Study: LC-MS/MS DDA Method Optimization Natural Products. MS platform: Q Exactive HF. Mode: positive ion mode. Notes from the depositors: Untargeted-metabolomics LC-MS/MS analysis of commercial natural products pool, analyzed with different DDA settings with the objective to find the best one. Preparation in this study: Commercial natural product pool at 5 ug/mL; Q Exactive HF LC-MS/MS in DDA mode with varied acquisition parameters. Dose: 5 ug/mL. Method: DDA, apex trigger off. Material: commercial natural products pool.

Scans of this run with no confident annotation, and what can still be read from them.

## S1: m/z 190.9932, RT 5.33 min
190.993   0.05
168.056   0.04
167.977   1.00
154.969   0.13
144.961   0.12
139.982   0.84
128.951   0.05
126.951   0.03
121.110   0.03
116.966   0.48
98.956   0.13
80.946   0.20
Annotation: Likely inorganic or metal-containing ion.

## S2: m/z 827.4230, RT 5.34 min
827.417   0.22 precursor
779.402   0.18 C45H55N4O8+
751.408   0.15 C44H55N4O7+
651.393   0.13 C40H51N4O4+
469.234   0.19 C26H33N2O6+
353.185   0.27
295.180   0.28 C19H23N2O+
282.133   0.23 C14H20NO5+
272.128   0.12 C16H18NO3+
222.113   0.25 C12H16NO3+
214.123   0.13 C14H16NO+
154.123   1.00 C9H16NO+
140.107   0.38 C8H14NO+
136.112   0.18 C9H14N+
135.105   0.33 C9H13N+•
124.112   0.58 C8H14N+
122.097   0.23 C8H12N+
107.073   0.17 C7H9N+•
Annotation: Likely formula C46H58N4O10 ([M+H]+, ion C46H59N4O10+).
Chance of each structure for C46H58N4O10 [M+H]+: 0.10 CCC1(O)CC2CN(CCc3c([nH]c4ccccc34)C(C(=O)OC)(c3cc4c(cc3OC)N(C)C3C(O)(C(=O)OC)C(OC(C)=O)C5(CC)C=CC[N+]6([O-])CCC43C56)C2)C1; 0.07 CCC1(O)CC2CC(C(=O)OC)(c3cc4c(cc3OC)N(C)C3C(O)(C(=O)OC)C(OC(C)=O)C5(CC)C=CCN6CCC43C65)c3[nH]c4ccccc4c3CC[N+]([O-])(C2)C1; 0.07 CCC1(O)CC2CN(CCc3c([nH]c4ccccc34)C(C(=O)OC)(c3cc4c(cc3OC)N(C)C3C(O)(C(=O)OC)C(OC(=O)CO)C5(CC)C=CCN6CCC43C65)C2)C1; 0.76 none of these

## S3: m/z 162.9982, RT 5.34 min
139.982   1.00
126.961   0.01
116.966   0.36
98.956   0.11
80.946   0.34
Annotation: Likely inorganic or metal-containing ion.

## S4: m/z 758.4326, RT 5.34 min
201.112   0.09 C10H17O4+
174.113   0.42 C8H16NO3+
157.087   0.03
156.102   0.04 C8H14NO2+
132.102   0.02
127.076   0.02
116.071   0.04 C5H10NO2+
114.092   0.02
109.065   1.00 C7H9O+
100.076   0.02
98.097   0.04 C6H12N+
95.050   0.03
88.076   0.08 C4H10NO+
87.045   0.02
83.050   0.26 C5H7O+
81.070   0.03
79.055   0.02
57.034   0.04 C3H5O+
Annotation: [M+H]+ of C38H63NO14; best candidate, uncertain: Leucomycin A7, CCC(=O)OC1C(C)OC(OC2C(C)OC(OC3C(CC=O)CC(C)C(O)C=CC=CCC(C)OC(=O)CC(O)C3OC)C(O)C2N(C)C)CC1(C)O.
Chance of each structure for C38H63NO14 [M+H]+: 0.69 Leucomycin A7, CCC(=O)OC1C(C)OC(OC2C(C)OC(OC3C(CC=O)CC(C)C(O)C=CC=CCC(C)OC(=O)CC(O)C3OC)C(O)C2N(C)C)CC1(C)O; 0.31 none of these

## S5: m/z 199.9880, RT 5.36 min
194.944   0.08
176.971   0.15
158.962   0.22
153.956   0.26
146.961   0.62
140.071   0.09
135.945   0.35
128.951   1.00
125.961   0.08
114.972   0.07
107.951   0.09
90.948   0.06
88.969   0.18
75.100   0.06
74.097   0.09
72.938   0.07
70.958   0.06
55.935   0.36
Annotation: Likely inorganic or metal-containing ion.

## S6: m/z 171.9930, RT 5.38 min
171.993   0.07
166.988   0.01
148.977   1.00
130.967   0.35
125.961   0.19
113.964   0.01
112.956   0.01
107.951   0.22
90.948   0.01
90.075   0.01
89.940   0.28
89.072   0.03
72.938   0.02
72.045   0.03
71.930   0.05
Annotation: Likely inorganic or metal-containing ion.

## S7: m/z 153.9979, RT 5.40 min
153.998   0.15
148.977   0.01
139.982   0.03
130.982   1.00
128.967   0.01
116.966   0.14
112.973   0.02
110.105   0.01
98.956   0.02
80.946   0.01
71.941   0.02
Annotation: Likely inorganic or metal-containing ion.

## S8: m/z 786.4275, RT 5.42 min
699.987   0.07
523.597   0.06
447.428   0.05
373.192   0.05
344.656   0.06
224.261   0.07
174.112   0.40 C8H16NO3+
160.097   0.07 C7H14NO3+
119.024   0.05
109.065   1.00 C7H9O+
97.074   0.05
83.050   0.31 C5H7O+
81.071   0.05 C6H9+
58.072   0.05
Annotation: [M+H]+ of C39H63NO15; a weak lead is Leucomycin A8, COC1C(OC(C)=O)CC(=O)OC(C)CC=CC=CC(O)C(C)CC(CC=O)C1OC1OC(C)C(OC2CC(C)(O)C(OC(C)=O)C(C)O2)C(N(C)C)C1O or something close to it.
Chance of each structure for C39H63NO15 [M+H]+: 0.34 Leucomycin A8, COC1C(OC(C)=O)CC(=O)OC(C)CC=CC=CC(O)C(C)CC(CC=O)C1OC1OC(C)C(OC2CC(C)(O)C(OC(C)=O)C(C)O2)C(N(C)C)C1O; 0.13 COC1C(O)CC(=O)OC(C)CC=CC=CC(OC(C)=O)C(C)CC(CC=O)C1OC1OC(C)C(OC2CC(C)(O)C(OC(C)=O)C(C)O2)C(N(C)C)C1O; 0.53 none of these
